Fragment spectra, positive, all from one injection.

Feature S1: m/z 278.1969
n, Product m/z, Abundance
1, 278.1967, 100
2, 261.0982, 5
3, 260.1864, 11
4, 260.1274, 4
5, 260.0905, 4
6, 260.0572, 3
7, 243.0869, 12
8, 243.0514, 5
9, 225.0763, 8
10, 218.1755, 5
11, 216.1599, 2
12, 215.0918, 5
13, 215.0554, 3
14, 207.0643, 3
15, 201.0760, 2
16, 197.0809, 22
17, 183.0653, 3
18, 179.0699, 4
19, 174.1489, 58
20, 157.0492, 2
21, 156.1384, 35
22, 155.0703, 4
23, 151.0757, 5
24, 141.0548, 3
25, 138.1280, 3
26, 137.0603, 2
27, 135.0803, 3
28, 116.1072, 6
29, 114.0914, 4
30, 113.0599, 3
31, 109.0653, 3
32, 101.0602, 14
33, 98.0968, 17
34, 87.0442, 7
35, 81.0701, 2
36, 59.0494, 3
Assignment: Likely formula C13H27NO5 ([M+H]+, ion C13H28NO5+). Eluted at 2.5 min.
Assigned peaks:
  m/z 278.1967 C13H28NO5+ (precursor)
  m/z 260.1864 C13H26NO4+
  m/z 218.1755 C11H24NO3+
  m/z 216.1599 C11H22NO3+
  m/z 174.1489 C9H20NO2+
  m/z 156.1384 C9H18NO+
  m/z 151.0757 C9H11O2+
  m/z 141.0548 C7H9O3+
  m/z 138.1280 C9H16N+
  m/z 137.0603 C8H9O2+
  m/z 135.0803 C9H11O+
  m/z 116.1072 C6H14NO+
  m/z 114.0914 C6H12NO+
  m/z 113.0599 C6H9O2+
  m/z 109.0653 C7H9O+
  m/z 101.0602 C5H9O2+
  m/z 98.0968 C6H12N+
  m/z 87.0442 C4H7O2+
  m/z 81.0701 C6H9+
  m/z 59.0494 C3H7O+

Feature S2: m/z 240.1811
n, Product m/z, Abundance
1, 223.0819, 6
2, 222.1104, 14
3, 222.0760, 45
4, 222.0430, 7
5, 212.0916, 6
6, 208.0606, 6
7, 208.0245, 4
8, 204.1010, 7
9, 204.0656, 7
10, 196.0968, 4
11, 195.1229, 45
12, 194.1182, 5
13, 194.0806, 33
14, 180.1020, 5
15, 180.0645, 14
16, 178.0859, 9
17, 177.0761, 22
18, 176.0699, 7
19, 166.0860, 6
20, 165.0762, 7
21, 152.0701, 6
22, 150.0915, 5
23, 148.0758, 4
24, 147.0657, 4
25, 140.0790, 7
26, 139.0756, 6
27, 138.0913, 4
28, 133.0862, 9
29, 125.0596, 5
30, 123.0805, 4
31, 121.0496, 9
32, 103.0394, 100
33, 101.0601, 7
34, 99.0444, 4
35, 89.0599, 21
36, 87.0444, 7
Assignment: Likely formula C10H22O5 ([M+NH4]+, ion C10H26NO5+). Eluted at 2.5 min.
Assigned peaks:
  m/z 195.1229 C8H19O5+
  m/z 125.0596 C7H9O2+
  m/z 121.0496 C4H9O4+
  m/z 103.0394 C4H7O3+
  m/z 101.0601 C5H9O2+
  m/z 99.0444 C5H7O2+
  m/z 89.0599 C4H9O2+
  m/z 87.0444 C4H7O2+

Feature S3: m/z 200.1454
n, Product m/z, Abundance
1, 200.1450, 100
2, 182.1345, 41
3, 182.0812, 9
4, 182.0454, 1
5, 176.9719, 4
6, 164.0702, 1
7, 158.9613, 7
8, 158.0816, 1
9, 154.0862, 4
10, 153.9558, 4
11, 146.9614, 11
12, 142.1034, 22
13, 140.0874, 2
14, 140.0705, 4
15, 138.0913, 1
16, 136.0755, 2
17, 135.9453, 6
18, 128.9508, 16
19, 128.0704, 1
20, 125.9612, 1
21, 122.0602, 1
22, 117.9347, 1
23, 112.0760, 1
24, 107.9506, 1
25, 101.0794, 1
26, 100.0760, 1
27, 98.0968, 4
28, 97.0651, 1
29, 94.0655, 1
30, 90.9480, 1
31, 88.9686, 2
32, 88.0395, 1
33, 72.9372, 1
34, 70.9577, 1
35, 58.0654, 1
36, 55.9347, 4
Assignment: Precursor loses H2O to 182.1345. Fragments with one fitting formula: 98.0968 C6H12N+. Eluted at 2.5 min.

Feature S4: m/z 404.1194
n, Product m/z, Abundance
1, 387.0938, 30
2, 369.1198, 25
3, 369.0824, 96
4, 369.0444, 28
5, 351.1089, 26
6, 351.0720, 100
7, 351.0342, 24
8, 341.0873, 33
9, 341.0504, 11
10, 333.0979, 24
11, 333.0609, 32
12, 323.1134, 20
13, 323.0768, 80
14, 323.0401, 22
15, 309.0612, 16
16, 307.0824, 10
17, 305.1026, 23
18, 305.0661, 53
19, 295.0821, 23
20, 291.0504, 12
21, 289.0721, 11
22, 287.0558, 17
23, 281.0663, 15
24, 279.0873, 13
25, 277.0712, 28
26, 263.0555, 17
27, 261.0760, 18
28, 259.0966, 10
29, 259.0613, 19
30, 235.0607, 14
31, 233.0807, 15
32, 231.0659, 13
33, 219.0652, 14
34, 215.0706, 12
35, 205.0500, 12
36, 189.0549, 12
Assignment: Likely metal adduct ion. Eluted at 2.5 min.

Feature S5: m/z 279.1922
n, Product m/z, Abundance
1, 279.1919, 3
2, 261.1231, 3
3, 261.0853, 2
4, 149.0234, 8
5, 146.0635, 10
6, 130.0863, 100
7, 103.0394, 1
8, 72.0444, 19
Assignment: Ranked ion formulas (unconfirmed): C12H27N2O5+ (74% of fragment height). Assuming C12H27N2O5+: main product ions: 130.0863 C6H12NO2+, 72.0444 C3H6NO+. Eluted at 2.7 min.

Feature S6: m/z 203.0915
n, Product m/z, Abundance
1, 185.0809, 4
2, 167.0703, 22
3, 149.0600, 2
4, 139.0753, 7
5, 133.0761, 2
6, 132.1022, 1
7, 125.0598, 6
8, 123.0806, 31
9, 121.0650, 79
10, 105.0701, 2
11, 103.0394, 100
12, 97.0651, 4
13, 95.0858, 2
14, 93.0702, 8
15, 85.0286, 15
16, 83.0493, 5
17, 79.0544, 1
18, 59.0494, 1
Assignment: Composition C9H15O5+; not identified further. This scan alone may not settle the call. Eluted at 2.5 min.
Assigned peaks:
  m/z 185.0809 C9H13O4+
  m/z 167.0703 C9H11O3+
  m/z 139.0753 C8H11O2+
  m/z 125.0598 C7H9O2+
  m/z 121.0650 C8H9O+
  m/z 103.0394 C4H7O3+
  m/z 97.0651 C6H9O+
  m/z 93.0702 C7H9+
  m/z 85.0286 C4H5O2+
  m/z 83.0493 C5H7O+

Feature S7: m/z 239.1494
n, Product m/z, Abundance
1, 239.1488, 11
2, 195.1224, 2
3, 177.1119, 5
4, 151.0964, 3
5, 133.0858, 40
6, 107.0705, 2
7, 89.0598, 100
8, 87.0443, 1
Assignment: Likely pentaethylene glycol, OCCOCCOCCOCCOCCO (C10H22O6, [M+H]+). Likely class: Organooxygen compounds. Eluted at 2.7 min.
Candidates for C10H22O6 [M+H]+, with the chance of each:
  pentaethylene glycol, OCCOCCOCCOCCOCCO 0.90
  none of these 0.10
Assigned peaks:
  m/z 239.1488 C10H23O6+ (precursor)
  m/z 177.1119 C8H17O4+ (*CCOCCOCCOCCO)
  m/z 133.0858 C6H13O3+ (*CCOCCOCCO)
  m/z 89.0598 C4H9O2+ (*CCOCCO)

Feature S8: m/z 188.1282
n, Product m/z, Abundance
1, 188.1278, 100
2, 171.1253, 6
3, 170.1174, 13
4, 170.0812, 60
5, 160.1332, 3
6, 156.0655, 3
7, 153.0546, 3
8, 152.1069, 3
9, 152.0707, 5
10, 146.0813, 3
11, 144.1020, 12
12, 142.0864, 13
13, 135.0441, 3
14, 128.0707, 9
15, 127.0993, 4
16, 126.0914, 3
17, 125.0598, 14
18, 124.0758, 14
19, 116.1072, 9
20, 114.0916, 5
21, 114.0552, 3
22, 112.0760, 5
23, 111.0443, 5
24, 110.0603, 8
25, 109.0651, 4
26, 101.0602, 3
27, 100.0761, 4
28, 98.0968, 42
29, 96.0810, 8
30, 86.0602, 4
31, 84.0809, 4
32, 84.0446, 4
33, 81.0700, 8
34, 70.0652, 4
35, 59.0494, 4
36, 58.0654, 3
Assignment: Best ion formula, uncertain: C9H18NO3+. Eluted at 2.5 min.
Assigned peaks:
  m/z 188.1278 C9H18NO3+ (precursor)
  m/z 170.1174 C9H16NO2+
  m/z 160.1332 C8H18NO2+
  m/z 152.1069 C9H14NO+
  m/z 146.0813 C6H12NO3+
  m/z 144.1020 C7H14NO2+
  m/z 142.0864 C7H12NO2+
  m/z 128.0707 C6H10NO2+
  m/z 126.0914 C7H12NO+
  m/z 125.0598 C7H9O2+
  m/z 124.0758 C7H10NO+
  m/z 116.1072 C6H14NO+
  m/z 114.0916 C6H12NO+
  m/z 114.0552 C5H8NO2+
  m/z 112.0760 C6H10NO+
  m/z 111.0443 C6H7O2+
  m/z 110.0603 C6H8NO+
  m/z 109.0651 C7H9O+
  m/z 101.0602 C5H9O2+
  m/z 100.0761 C5H10NO+
  m/z 98.0968 C6H12N+
  m/z 96.0810 C6H10N+
  m/z 86.0602 C4H8NO+
  m/z 84.0809 C5H10N+
  m/z 84.0446 C4H6NO+
  m/z 81.0700 C6H9+
  m/z 70.0652 C4H8N+
  m/z 59.0494 C3H7O+
  m/z 58.0654 C3H8N+

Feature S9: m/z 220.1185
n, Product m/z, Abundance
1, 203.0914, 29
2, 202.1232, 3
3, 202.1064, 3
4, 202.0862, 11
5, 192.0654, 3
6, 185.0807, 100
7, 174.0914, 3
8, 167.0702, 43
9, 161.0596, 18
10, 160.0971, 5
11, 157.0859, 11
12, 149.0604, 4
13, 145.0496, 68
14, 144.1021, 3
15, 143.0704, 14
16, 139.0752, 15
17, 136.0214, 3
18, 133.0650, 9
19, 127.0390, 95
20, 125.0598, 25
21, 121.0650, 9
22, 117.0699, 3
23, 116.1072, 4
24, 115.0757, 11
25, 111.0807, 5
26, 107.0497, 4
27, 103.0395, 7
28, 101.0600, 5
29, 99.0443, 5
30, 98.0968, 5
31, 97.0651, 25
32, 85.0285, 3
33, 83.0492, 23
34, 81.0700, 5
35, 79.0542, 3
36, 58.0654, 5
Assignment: Likely formula C9H14O5 ([M+NH4]+, ion C9H18NO5+). Eluted at 2.7 min.
Assigned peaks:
  m/z 203.0914 C9H15O5+
  m/z 185.0807 C9H13O4+
  m/z 167.0702 C9H11O3+
  m/z 160.0971 C7H14NO3+
  m/z 157.0859 C8H13O3+
  m/z 145.0496 C6H9O4+
  m/z 143.0704 C7H11O3+
  m/z 139.0752 C8H11O2+
  m/z 127.0390 C6H7O3+
  m/z 125.0598 C7H9O2+
  m/z 121.0650 C8H9O+
  m/z 115.0757 C6H11O2+
  m/z 111.0807 C7H11O+
  m/z 103.0395 C4H7O3+
  m/z 101.0600 C5H9O2+
  m/z 99.0443 C5H7O2+
  m/z 97.0651 C6H9O+
  m/z 83.0492 C5H7O+
  m/z 81.0700 C6H9+

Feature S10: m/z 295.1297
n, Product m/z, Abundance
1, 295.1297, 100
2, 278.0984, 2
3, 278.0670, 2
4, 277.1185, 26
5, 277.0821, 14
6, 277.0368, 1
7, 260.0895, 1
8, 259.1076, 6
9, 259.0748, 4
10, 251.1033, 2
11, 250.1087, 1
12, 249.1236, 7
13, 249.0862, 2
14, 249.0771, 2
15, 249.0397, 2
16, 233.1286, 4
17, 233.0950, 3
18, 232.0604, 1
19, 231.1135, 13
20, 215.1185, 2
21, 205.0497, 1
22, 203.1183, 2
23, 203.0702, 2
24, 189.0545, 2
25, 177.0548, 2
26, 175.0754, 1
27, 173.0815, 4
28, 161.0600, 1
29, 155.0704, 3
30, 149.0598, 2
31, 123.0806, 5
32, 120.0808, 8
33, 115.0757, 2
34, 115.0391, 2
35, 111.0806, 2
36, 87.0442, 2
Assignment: Likely formula C14H18N2O5 ([M+H]+, ion C14H19N2O5+). Eluted at 2.4 min.
Candidates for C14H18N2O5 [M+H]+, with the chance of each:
  Glutamylphenylalanine, NC(CCC(=O)NC(Cc1ccccc1)C(=O)O)C(=O)O 0.16
  none of these 0.84
Assigned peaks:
  m/z 295.1297 C14H19N2O5+ (precursor)
  m/z 277.1185 C14H17N2O4+
  m/z 259.1076 C14H15N2O3+
  m/z 251.1033 C12H15N2O4+
  m/z 250.1087 C13H16NO4+
  m/z 249.1236 C13H17N2O3+
  m/z 249.0862 C12H13N2O4+
  m/z 249.0771 C13H13O5+
  m/z 233.1286 C13H17N2O2+
  m/z 232.0604 C12H10NO4+
  m/z 231.1135 C13H15N2O2+
  m/z 215.1185 C13H15N2O+
  m/z 205.0497 C11H9O4+
  m/z 203.1183 C12H15N2O+
  m/z 203.0702 C12H11O3+
  m/z 189.0545 C11H9O3+
  m/z 177.0548 C10H9O3+
  m/z 175.0754 C11H11O2+
  m/z 173.0815 C8H13O4+
  m/z 161.0600 C10H9O2+
  m/z 155.0704 C8H11O3+
  m/z 149.0598 C9H9O2+
  m/z 120.0808 C8H10N+
  m/z 115.0757 C6H11O2+
  m/z 115.0391 C5H7O3+
  m/z 111.0806 C7H11O+
  m/z 87.0442 C4H7O2+

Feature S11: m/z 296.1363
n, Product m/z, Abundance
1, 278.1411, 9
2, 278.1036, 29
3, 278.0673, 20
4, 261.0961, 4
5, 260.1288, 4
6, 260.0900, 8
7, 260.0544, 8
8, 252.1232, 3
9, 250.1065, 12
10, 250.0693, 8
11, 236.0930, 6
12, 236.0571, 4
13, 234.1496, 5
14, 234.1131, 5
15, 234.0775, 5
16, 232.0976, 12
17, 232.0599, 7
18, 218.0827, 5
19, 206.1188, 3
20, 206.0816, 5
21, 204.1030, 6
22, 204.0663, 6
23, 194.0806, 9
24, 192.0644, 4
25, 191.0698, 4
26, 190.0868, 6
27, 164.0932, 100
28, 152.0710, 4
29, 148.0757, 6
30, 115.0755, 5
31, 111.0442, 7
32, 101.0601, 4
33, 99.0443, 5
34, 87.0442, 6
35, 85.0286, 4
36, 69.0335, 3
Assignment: Tentatively n6-ethyladenosine, CCNc1ncnc2c1ncn2C1OC(CO)C(O)C1O or a related isomer (C12H17N5O4, [M+H]+). This scan alone may not settle the call. Eluted at 2.7 min.
Candidates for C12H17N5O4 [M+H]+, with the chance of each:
  N6,N6-Dimethyladenosine, CN(C)c1ncnc2c1ncn2C1OC(CO)C(O)C1O 0.10
  n6-ethyladenosine, CCNc1ncnc2c1ncn2C1OC(CO)C(O)C1O 0.06
  none of these 0.84
Assigned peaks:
  m/z 250.1065 C11H14N4O3+•
  m/z 194.0806 C10H12NO3+
  m/z 164.0932 C7H10N5+
  m/z 148.0757 C9H10NO+
  m/z 115.0755 C6H11O2+
  m/z 111.0442 C6H7O2+
  m/z 101.0601 C5H9O2+
  m/z 99.0443 C5H7O2+
  m/z 87.0442 C4H7O2+

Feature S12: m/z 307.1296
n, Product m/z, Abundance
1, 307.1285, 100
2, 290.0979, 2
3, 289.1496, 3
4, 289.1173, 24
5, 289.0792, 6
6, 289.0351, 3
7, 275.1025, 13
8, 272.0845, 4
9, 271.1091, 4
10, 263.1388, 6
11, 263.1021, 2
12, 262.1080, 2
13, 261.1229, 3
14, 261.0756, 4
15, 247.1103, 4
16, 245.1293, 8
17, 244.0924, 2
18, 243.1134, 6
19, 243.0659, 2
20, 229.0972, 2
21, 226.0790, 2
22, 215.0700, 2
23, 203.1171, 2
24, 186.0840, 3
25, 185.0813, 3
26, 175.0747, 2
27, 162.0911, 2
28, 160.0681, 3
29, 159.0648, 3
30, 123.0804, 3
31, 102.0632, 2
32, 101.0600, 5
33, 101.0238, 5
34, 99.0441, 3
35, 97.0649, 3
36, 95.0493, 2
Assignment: Likely formula C15H18N2O5 ([M+H]+, ion C15H19N2O5+). Eluted at 2.7 min.
Assigned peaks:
  m/z 307.1285 C15H19N2O5+ (precursor)
  m/z 289.1173 C15H17N2O4+
  m/z 275.1025 C14H15N2O4+
  m/z 271.1091 C15H15N2O3+
  m/z 263.1388 C14H19N2O3+
  m/z 263.1021 C13H15N2O4+
  m/z 262.1080 C14H16NO4+
  m/z 261.1229 C14H17N2O3+
  m/z 261.0756 C14H13O5+
  m/z 245.1293 C14H17N2O2+
  m/z 243.1134 C14H15N2O2+
  m/z 243.0659 C14H11O4+
  m/z 229.0972 C13H13N2O2+
  m/z 215.0700 C13H11O3+
  m/z 203.1171 C12H15N2O+
  m/z 185.0813 C9H13O4+
  m/z 175.0747 C11H11O2+
  m/z 162.0911 C10H12NO+
  m/z 159.0648 C7H11O4+
  m/z 101.0600 C5H9O2+
  m/z 101.0238 C4H5O3+
  m/z 99.0441 C5H7O2+
  m/z 97.0649 C6H9O+
  m/z 95.0493 C6H7O+

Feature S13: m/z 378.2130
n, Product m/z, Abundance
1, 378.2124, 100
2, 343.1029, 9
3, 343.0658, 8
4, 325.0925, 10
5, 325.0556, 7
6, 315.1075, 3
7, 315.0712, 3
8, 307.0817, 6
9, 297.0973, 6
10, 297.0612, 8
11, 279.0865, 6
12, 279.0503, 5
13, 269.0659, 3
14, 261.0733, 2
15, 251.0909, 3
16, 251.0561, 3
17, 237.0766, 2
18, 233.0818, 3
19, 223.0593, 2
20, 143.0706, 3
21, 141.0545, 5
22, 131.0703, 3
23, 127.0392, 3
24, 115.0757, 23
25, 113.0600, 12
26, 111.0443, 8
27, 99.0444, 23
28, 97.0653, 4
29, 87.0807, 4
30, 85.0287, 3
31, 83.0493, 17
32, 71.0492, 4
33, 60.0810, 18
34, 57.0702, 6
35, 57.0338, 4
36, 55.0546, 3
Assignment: Best ion formula, uncertain: C17H32NO8+. Eluted at 2.6 min.
Assigned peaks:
  m/z 378.2124 C17H32NO8+ (precursor)
  m/z 143.0706 C7H11O3+
  m/z 141.0545 C7H9O3+
  m/z 131.0703 C6H11O3+
  m/z 127.0392 C6H7O3+
  m/z 115.0757 C6H11O2+
  m/z 113.0600 C6H9O2+
  m/z 111.0443 C6H7O2+
  m/z 99.0444 C5H7O2+
  m/z 97.0653 C6H9O+
  m/z 87.0807 C5H11O+
  m/z 85.0287 C4H5O2+
  m/z 83.0493 C5H7O+
  m/z 71.0492 C4H7O+
  m/z 60.0810 C3H10N+
  m/z 57.0702 C4H9+
  m/z 57.0338 C3H5O+
  m/z 55.0546 C4H7+

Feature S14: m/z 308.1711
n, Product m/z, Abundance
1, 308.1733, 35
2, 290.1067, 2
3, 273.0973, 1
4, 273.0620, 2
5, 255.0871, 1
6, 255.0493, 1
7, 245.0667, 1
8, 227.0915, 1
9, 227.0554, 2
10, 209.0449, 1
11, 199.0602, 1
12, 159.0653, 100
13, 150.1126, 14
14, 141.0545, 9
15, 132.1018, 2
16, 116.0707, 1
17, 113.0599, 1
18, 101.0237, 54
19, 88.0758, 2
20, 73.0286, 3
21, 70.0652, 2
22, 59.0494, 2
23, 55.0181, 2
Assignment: Best ion formula, uncertain: C13H26NO7+. Eluted at 2.5 min.
Assigned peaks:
  m/z 308.1733 C13H26NO7+ (precursor)
  m/z 159.0653 C7H11O4+
  m/z 150.1126 C6H16NO3+
  m/z 141.0545 C7H9O3+
  m/z 101.0237 C4H5O3+

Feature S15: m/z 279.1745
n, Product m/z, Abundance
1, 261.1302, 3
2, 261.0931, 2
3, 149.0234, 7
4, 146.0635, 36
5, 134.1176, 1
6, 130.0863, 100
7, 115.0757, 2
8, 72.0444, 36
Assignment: Ranked ion formulas (unconfirmed): C12H27N2O3S+ (90% of fragment height). If right, neutral C12H26N2O3S, [M+H]+. Assuming C12H27N2O3S+: peaks explained: 146.0635 C6H12NOS+, 130.0863 C6H12NO2+, 72.0444 C3H6NO+. Eluted at 2.7 min.

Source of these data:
Species named by the depositors: Cyanobacteria
Mass spectrometer: Q Exactive
Preparation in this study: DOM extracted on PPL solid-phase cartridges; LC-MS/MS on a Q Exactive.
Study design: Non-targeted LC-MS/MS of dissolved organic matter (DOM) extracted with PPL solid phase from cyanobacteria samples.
Material: dissolved organic matter PPL extract
Extract: PPL solid phase extraction
Dataset: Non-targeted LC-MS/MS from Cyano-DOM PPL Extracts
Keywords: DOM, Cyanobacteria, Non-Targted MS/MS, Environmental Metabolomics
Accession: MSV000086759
